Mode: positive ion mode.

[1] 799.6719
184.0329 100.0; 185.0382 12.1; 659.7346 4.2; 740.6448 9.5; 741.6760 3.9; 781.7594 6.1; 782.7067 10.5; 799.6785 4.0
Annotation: Best ion formula, uncertain: C46H92N2O6P+. This scan alone may not settle the call. Much of the strong signal is not assigned to this ion. Observed at 22.8 min.

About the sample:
Sample origin: Homo sapiens
MS platform: LTQ Orbitrap Velos
Treatment: viral protein orf9c plasmid
Material: cells
Time: 48 h
Strain: HEK293T
Study: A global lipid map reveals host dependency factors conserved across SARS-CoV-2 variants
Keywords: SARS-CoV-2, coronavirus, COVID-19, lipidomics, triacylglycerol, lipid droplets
